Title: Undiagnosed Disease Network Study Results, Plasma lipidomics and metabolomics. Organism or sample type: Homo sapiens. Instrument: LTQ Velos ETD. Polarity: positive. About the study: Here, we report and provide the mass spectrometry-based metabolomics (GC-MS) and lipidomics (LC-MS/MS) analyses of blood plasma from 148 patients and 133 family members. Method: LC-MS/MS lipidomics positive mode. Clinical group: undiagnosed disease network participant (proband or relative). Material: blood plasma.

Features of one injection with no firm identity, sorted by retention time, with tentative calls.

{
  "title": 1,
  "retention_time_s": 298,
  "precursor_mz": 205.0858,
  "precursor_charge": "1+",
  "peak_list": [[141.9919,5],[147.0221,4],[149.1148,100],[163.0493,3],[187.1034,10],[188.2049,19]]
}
Tentative composition C12H13O3+. A better scan would help confirm this. Some main peaks are unassigned, so the spectrum may be mixed.

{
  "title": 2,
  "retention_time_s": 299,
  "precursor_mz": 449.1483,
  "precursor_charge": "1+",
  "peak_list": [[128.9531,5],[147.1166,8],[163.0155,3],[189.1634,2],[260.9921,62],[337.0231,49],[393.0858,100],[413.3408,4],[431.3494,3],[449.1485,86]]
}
Losses from the precursor: C4H8 to 393.0858. By mass alone: 147.1166 C11H15+. No formula scored well. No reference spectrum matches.

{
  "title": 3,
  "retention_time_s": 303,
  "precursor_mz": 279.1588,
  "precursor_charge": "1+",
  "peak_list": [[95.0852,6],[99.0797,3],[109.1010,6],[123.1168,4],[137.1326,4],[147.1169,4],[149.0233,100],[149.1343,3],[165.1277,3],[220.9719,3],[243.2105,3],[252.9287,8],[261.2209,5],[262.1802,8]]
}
Likely formula C16H22O4 ([M+H]+, ion C16H23O4+). Likely class: Benzene and substituted derivatives.
Candidates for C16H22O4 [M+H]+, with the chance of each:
  Dibutyl phthalate, CCCCOC(=O)c1ccccc1C(=O)OCCCC 0.30
  Diisobutyl phthalate, CC(C)COC(=O)c1ccccc1C(=O)OCC(C)C 0.07
  MEHP, CCCCC(CC)COC(=O)c1ccccc1C(=O)O 0.05
  something else 0.58

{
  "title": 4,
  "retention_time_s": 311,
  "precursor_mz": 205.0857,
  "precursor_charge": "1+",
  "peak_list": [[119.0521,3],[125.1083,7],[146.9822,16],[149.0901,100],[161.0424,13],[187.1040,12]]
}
Tentative composition C12H13O3+. A better scan would help confirm this. Some main peaks are unassigned, so the spectrum may be mixed.

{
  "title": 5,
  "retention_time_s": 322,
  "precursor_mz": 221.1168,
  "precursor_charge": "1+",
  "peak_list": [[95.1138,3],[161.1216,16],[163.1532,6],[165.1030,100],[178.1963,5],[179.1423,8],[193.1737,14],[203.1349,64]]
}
Composition C13H17O3+; not identified further. A better scan would help confirm this. Some main peaks are unassigned, so the spectrum may be mixed.

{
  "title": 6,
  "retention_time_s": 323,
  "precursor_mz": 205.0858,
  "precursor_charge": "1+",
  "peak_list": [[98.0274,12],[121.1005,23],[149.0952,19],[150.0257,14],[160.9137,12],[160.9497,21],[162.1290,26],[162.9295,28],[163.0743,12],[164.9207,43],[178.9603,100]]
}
Likely inorganic or metal-containing ion.

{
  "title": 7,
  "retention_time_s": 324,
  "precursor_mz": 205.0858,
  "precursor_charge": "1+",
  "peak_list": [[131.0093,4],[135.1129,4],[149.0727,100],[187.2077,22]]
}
Tentative composition C12H13O3+. A better scan would help confirm this. Some main peaks are unassigned, so the spectrum may be mixed.

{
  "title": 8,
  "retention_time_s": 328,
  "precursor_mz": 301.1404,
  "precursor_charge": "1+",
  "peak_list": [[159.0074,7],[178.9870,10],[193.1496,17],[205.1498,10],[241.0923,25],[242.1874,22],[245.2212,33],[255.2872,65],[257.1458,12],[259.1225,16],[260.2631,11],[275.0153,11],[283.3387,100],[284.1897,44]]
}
Composition C16H22NaO4+; not identified further. Another ion of the same compound would help confirm this. Some main peaks are unassigned, so the spectrum may be mixed.

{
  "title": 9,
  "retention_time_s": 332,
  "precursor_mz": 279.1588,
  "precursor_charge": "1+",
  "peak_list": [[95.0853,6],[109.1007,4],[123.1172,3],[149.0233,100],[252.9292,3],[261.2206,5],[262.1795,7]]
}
Tentatively Dibutyl phthalate, CCCCOC(=O)c1ccccc1C(=O)OCCCC or a related isomer (C16H22O4, [M+H]+). Likely class: Benzene and substituted derivatives.
Candidates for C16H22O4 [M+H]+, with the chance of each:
  Dibutyl phthalate, CCCCOC(=O)c1ccccc1C(=O)OCCCC 0.51
  Diisobutyl phthalate, CC(C)COC(=O)c1ccccc1C(=O)OCC(C)C 0.07
  MEHP, CCCCC(CC)COC(=O)c1ccccc1C(=O)O 0.05
  something else 0.37

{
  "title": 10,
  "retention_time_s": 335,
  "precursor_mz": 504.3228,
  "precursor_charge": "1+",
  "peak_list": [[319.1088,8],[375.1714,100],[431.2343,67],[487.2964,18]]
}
Losses from the precursor: NH3 to 487.2964. Assigned ions: 487.2964 C29H44O4P+, 431.2343 C25H36O4P+, 375.1714 C21H28O4P+. Tentative composition C29H47NO4P+.
Candidates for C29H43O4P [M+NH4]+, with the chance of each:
  CC(C)(C)c1cc2c(c(C(C)(C)C)c1)OP(=O)(O)Oc1c(cc(C(C)(C)C)cc1C(C)(C)C)C2 0.47
  something else 0.53

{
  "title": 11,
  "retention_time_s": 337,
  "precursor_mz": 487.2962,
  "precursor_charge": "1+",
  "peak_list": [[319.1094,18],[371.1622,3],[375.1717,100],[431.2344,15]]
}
Losses from the precursor: C4H8 to 431.2344. Assigned ions: 431.2344 C25H36O4P+, 375.1717 C21H28O4P+, 319.1094 C17H20O4P+. [M+H]+ of C29H43O4P; best candidate, uncertain: CC(C)(C)c1cc2c(c(C(C)(C)C)c1)OP(=O)(O)Oc1c(cc(C(C)(C)C)cc1C(C)(C)C)C2. Likely class: Organic phosphoric acids and derivatives.
Candidates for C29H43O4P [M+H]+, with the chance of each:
  CC(C)(C)c1cc2c(c(C(C)(C)C)c1)OP(=O)(O)Oc1c(cc(C(C)(C)C)cc1C(C)(C)C)C2 0.52
  something else 0.48

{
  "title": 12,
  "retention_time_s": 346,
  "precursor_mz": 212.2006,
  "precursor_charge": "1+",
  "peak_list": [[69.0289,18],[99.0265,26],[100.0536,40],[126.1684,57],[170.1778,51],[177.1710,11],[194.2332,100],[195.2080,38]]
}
Tentative composition C13H26NO+. A better scan would help confirm this. Some main peaks are unassigned, so the spectrum may be mixed.

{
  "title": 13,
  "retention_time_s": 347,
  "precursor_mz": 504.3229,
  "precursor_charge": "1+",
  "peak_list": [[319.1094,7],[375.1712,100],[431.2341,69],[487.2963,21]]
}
Losses from the precursor: NH3 to 487.2963. Assigned ions: 487.2963 C29H44O4P+, 431.2341 C25H36O4P+, 375.1712 C21H28O4P+. Tentative composition C29H47NO4P+.
Candidates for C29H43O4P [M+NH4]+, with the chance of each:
  CC(C)(C)c1cc2c(c(C(C)(C)C)c1)OP(=O)(O)Oc1c(cc(C(C)(C)C)cc1C(C)(C)C)C2 0.47
  something else 0.53

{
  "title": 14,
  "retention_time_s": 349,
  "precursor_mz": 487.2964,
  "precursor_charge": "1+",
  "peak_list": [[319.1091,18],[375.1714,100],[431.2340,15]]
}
Losses from the precursor: C4H8 to 431.2340. Peaks explained: 431.2340 C25H36O4P+, 375.1714 C21H28O4P+, 319.1091 C17H20O4P+. [M+H]+ of C29H43O4P; best candidate, uncertain: CC(C)(C)c1cc2c(c(C(C)(C)C)c1)OP(=O)(O)Oc1c(cc(C(C)(C)C)cc1C(C)(C)C)C2. Likely class: Organic phosphoric acids and derivatives.
Candidates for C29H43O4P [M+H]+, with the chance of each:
  CC(C)(C)c1cc2c(c(C(C)(C)C)c1)OP(=O)(O)Oc1c(cc(C(C)(C)C)cc1C(C)(C)C)C2 0.53
  CC(C)(C)c1ccc2c(C(C)(C)C)c1Cc1c(C(C)(C)C)ccc(c1C(C)(C)C)OP(=O)(O)O2 0.04
  COP1(=O)Oc2c(cc(C(C)(C)C)cc2C(C)(C)C)-c2cc(C(C)(C)C)cc(C(C)(C)C)c2O1 0.04
  CC(C)(C)c1cc2c(c(C(C)(C)C)c1)Cc1c(cc(C(C)(C)C)cc1C(C)(C)C)OP(=O)(O)O2 0.04
  something else 0.35

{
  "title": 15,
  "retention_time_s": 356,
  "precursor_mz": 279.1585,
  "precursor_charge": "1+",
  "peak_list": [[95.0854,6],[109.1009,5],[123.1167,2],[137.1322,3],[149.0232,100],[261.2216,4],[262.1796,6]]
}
Peaks explained: 149.0232 C8H5O3+, 95.0854 C7H11+. Tentatively Dibutyl phthalate, CCCCOC(=O)c1ccccc1C(=O)OCCCC or a related isomer (C16H22O4, [M+H]+). Likely class: Benzene and substituted derivatives.
Candidates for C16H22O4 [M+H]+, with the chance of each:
  Dibutyl phthalate, CCCCOC(=O)c1ccccc1C(=O)OCCCC 0.51
  Diisobutyl phthalate, CC(C)COC(=O)c1ccccc1C(=O)OCC(C)C 0.07
  MEHP, CCCCC(CC)COC(=O)c1ccccc1C(=O)O 0.05
  something else 0.37
